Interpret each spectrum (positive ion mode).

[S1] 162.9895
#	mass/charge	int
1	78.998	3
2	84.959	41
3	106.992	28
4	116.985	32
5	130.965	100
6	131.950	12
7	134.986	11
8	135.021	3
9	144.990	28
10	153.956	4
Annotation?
Reads as inorganic or metal-containing ion. Confidence 0.80. Retention 1201 s.

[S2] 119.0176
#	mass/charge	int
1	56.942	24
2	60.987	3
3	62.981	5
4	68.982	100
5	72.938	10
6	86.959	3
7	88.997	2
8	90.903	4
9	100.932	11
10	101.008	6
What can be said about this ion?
Reads as inorganic or metal-containing ion. Confidence 0.80. Retention 1213 s.

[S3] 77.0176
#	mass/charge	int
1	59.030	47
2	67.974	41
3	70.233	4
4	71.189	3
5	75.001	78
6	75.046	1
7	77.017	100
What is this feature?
Best ion formula, uncertain: CH5N2S+. Retention 1222 s.

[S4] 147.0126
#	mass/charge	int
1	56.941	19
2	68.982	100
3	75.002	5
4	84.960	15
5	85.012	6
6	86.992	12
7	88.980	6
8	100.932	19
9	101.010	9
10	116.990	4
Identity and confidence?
Reads as inorganic or metal-containing ion. Confidence 0.80. Retention 1234 s.

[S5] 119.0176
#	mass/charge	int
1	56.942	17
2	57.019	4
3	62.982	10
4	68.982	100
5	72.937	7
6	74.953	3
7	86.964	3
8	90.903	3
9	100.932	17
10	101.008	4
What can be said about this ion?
Reads as inorganic or metal-containing ion. Confidence 0.80. Retention 1303 s.

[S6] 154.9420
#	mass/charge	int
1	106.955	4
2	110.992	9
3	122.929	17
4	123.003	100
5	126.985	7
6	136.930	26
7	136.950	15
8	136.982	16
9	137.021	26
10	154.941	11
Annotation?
Reads as inorganic or metal-containing ion. A better scan would help confirm this. Confidence 0.78. Retention 1305 s.

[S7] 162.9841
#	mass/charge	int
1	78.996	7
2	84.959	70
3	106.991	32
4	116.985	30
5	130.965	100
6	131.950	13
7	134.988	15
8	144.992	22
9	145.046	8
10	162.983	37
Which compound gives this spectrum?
Reads as inorganic or metal-containing ion. Confidence 0.80. Retention 1316 s.

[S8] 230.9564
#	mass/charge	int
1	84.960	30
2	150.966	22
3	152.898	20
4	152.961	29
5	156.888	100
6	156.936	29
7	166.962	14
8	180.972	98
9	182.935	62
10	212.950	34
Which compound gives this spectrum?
Reads as inorganic or metal-containing ion. Confidence 0.80. Retention 1336 s.

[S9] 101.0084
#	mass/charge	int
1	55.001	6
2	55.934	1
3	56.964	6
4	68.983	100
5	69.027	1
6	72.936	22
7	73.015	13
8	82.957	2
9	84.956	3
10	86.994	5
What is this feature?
Reads as inorganic or metal-containing ion. Confidence 0.80. Retention 1351 s.

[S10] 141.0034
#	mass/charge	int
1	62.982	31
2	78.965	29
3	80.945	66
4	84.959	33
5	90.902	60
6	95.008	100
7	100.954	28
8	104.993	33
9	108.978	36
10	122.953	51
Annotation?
Losses from the precursor: CH4O to 108.978. No formula scored well. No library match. Retention 1404 s.

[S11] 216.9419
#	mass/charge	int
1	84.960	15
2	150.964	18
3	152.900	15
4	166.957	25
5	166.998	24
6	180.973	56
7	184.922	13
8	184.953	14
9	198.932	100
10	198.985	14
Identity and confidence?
Reads as inorganic or metal-containing ion. Confidence 0.80. Retention 1440 s.

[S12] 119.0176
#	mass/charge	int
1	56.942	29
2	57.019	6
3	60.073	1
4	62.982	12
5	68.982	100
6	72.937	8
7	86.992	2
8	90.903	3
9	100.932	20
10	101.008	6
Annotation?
Reads as inorganic or metal-containing ion. Confidence 0.80. Retention 1461 s.

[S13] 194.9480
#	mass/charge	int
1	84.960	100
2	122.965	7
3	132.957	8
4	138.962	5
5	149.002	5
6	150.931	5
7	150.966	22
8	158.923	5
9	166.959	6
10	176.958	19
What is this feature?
Reads as inorganic or metal-containing ion. Confidence 0.80. Retention 1489 s.

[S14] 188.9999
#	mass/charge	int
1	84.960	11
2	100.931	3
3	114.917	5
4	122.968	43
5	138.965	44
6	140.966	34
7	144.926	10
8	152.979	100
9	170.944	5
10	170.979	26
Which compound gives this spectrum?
Reads as metal adduct ion. Confidence 0.56. Retention 1497 s.

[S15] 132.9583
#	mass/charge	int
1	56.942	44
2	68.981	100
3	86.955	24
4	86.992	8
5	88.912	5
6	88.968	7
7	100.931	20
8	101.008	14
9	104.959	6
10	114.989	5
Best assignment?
Reads as inorganic or metal-containing ion. Confidence 0.80. Retention 1498 s.

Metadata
Instrument: 6545 Q-TOF LC/MS
Run type: blank
Project: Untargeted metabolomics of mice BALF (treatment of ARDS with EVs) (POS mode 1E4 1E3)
